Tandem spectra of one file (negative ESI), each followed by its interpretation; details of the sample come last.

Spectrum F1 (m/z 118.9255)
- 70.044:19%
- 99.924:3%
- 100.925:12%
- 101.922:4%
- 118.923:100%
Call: Likely inorganic or metal-containing ion. (p = 0.80) The spectrum may be mixed. It comes off at 1474 s. Collision energy 21.5.

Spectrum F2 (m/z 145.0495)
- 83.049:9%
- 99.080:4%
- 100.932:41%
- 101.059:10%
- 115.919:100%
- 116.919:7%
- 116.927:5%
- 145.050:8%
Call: Likely inorganic or metal-containing ion. (p = 0.80) The spectrum may be mixed. It comes off at 1475 s. Collision energy 21.5.

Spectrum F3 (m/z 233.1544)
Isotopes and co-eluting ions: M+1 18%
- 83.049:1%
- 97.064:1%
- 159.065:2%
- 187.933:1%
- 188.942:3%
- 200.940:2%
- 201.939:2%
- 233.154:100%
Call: Likely inorganic or metal-containing ion. This scan alone may not settle the call. (p = 0.78). It comes off at 1475 s. Collision energy 21.5.

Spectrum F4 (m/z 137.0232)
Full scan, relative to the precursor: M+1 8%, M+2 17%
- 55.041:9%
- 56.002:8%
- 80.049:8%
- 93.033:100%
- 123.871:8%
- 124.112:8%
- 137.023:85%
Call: Likely inorganic or metal-containing ion. This scan alone may not settle the call. (p = 0.78). It comes off at 1475 s. Collision energy 21.5.

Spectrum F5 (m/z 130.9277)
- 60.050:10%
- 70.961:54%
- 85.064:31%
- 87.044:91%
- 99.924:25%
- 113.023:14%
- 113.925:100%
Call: Likely inorganic or metal-containing ion. (p = 0.80) The spectrum may be mixed. It comes off at 1475 s. Collision energy 21.5.

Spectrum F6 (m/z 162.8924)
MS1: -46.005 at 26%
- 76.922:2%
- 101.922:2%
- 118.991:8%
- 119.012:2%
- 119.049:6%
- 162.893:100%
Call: Likely inorganic or metal-containing ion. This scan alone may not settle the call. (p = 0.78). It comes off at 1475 s. Collision energy 21.5.

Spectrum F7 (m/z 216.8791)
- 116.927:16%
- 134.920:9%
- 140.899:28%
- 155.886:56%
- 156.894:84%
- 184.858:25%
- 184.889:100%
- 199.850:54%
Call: Likely inorganic or metal-containing ion. (p = 0.80) The spectrum may be mixed. It comes off at 1476 s. Collision energy 21.5.

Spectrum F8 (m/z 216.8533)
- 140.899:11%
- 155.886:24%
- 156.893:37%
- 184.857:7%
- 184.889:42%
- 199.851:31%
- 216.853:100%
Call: Likely inorganic or metal-containing ion. (p = 0.80) The spectrum may be mixed. It comes off at 1476 s. Collision energy 21.5.

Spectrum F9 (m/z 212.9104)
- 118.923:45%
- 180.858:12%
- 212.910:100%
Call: Likely inorganic or metal-containing ion. (p = 0.80). It comes off at 1476 s. Collision energy 21.5.

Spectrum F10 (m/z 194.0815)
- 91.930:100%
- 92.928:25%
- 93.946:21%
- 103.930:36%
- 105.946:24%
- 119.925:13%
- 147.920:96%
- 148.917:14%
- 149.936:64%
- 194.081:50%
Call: Likely inorganic or metal-containing ion. (p = 0.80) The spectrum may be mixed. It comes off at 1476 s. Collision energy 21.5.

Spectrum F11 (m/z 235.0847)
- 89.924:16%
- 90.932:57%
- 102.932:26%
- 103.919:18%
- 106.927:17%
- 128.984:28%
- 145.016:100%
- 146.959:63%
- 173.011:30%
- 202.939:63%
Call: Likely inorganic or metal-containing ion. This scan alone may not settle the call. (p = 0.78). It comes off at 1477 s. Collision energy 21.5.

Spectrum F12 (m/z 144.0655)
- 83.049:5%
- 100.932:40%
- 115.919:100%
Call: Likely inorganic or metal-containing ion. (p = 0.80). It comes off at 1477 s. Collision energy 21.5.

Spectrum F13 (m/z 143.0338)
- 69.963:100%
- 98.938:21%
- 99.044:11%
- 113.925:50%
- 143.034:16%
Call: Likely inorganic or metal-containing ion. This scan alone may not settle the call. (p = 0.78) The spectrum may be mixed. It comes off at 1477 s. Collision energy 21.5.

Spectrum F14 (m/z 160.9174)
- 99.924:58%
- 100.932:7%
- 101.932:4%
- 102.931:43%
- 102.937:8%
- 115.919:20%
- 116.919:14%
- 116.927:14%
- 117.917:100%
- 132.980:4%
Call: Likely inorganic or metal-containing ion. (p = 0.80) The spectrum may be mixed. It comes off at 1477 s. Collision energy 21.5.

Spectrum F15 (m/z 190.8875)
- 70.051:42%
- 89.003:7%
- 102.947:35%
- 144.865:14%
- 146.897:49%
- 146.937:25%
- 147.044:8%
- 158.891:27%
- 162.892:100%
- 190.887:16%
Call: Likely inorganic or metal-containing ion. (p = 0.80) The spectrum may be mixed. It comes off at 1477 s. Collision energy 21.5.

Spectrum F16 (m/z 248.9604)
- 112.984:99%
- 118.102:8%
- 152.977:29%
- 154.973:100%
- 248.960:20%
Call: Likely inorganic or metal-containing ion. (p = 0.80). It comes off at 1477 s. Collision energy 21.5.

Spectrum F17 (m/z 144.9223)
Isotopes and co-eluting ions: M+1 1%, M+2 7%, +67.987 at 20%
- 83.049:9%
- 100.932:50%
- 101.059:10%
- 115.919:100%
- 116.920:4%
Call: Likely inorganic or metal-containing ion. (p = 0.80). It comes off at 1478 s. Collision energy 21.5.

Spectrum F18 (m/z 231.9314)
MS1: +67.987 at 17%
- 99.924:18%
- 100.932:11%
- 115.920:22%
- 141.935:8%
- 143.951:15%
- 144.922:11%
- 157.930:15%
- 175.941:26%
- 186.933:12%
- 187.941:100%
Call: Likely inorganic or metal-containing ion. (p = 0.80). It comes off at 1478 s. Collision energy 21.5.

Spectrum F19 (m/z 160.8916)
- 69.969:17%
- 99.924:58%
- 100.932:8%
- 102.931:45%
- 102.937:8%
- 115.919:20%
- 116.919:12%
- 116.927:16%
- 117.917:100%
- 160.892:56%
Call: Likely inorganic or metal-containing ion. (p = 0.80) The spectrum may be mixed. It comes off at 1478 s. Collision energy 21.5.

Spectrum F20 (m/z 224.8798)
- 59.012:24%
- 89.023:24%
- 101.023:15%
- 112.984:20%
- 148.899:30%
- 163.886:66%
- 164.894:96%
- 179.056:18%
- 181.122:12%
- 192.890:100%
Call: Likely inorganic or metal-containing ion. (p = 0.80) The spectrum may be mixed. It comes off at 1479 s. Collision energy 21.5.

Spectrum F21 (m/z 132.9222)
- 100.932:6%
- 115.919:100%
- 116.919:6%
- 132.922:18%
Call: Likely inorganic or metal-containing ion. This scan alone may not settle the call. (p = 0.78). It comes off at 1479 s. Collision energy 21.5.

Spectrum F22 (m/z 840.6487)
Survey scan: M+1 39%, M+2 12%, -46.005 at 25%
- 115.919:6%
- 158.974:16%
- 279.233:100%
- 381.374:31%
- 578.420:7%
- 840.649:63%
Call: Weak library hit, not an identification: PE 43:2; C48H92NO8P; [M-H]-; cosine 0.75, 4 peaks. No formula scored well. It comes off at 1479 s. Collision energy 21.5.

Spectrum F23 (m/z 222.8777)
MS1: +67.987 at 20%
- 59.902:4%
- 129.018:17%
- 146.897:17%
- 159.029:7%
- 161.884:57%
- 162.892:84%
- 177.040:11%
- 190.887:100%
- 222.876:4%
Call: Likely inorganic or metal-containing ion. (p = 0.80). It comes off at 1480 s. Collision energy 21.5.

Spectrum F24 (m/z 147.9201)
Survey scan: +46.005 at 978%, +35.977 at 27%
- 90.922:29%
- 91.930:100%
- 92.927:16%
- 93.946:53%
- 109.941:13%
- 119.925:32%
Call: Likely inorganic or metal-containing ion. (p = 0.80). It comes off at 1480 s. Collision energy 21.5.

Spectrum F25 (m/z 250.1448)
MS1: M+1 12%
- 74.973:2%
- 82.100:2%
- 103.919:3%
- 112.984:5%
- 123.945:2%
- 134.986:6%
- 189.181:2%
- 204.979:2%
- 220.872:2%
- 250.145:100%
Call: Likely inorganic or metal-containing ion. (p = 0.80). It comes off at 1480 s. Collision energy 21.5.

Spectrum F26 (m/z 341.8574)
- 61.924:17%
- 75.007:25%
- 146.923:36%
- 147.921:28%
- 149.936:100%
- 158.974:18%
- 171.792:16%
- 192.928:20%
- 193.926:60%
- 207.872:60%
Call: Likely inorganic or metal-containing ion. (p = 0.80). It comes off at 1480 s. Collision energy 21.5.

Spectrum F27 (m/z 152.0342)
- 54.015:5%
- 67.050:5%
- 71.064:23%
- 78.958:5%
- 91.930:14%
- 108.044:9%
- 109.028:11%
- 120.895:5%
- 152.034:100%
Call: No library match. No formula scored well. Losses from the precursor: HNCO to 109.028, CO2 to 108.044. It comes off at 1480 s. Collision energy 21.5.

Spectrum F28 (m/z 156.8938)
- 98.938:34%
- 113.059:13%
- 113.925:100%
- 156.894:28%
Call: Likely inorganic or metal-containing ion. (p = 0.80) The spectrum may be mixed. It comes off at 1481 s. Collision energy 21.5.

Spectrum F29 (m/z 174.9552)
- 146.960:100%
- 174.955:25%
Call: Likely inorganic or metal-containing ion. This scan alone may not settle the call. (p = 0.78). It comes off at 1481 s. Collision energy 21.5.

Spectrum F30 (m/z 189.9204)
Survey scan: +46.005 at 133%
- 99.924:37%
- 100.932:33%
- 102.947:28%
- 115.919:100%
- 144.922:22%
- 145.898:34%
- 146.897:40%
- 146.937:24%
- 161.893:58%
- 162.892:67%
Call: Likely inorganic or metal-containing ion. (p = 0.80). It comes off at 1481 s. Collision energy 21.5.

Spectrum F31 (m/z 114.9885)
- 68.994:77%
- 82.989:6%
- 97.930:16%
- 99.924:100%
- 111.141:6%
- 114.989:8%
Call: Likely inorganic or metal-containing ion. This scan alone may not settle the call. (p = 0.78) The spectrum may be mixed. It comes off at 1482 s. Collision energy 21.5.

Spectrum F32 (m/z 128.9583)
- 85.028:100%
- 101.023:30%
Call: Likely inorganic or metal-containing ion. This scan alone may not settle the call. (p = 0.78) The spectrum may be mixed. It comes off at 1482 s. Collision energy 21.5.

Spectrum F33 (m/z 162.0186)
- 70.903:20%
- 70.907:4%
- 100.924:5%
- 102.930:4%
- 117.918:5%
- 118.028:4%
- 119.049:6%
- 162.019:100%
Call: Likely inorganic or metal-containing ion. (p = 0.80). It comes off at 1482 s. Collision energy 21.5.

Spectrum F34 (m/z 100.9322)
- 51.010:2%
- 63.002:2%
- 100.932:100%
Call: Likely inorganic or metal-containing ion. This scan alone may not settle the call. (p = 0.78). It comes off at 1483 s. Collision energy 21.5.

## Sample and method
Organism or sample type: Solanum lycopersicum
Mass spectrometer: Thermo Q Exactive Plus Orbitrap
Preparation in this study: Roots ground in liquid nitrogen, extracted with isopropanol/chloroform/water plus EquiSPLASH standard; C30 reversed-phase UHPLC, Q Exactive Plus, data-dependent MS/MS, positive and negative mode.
Strain: Moneymaker
Method: C30 reversed phase, negative mode
Extract: isopropanol/chloroform/methanol lipid extraction
Treatment: control (no waterlogging)
Material: roots
Project: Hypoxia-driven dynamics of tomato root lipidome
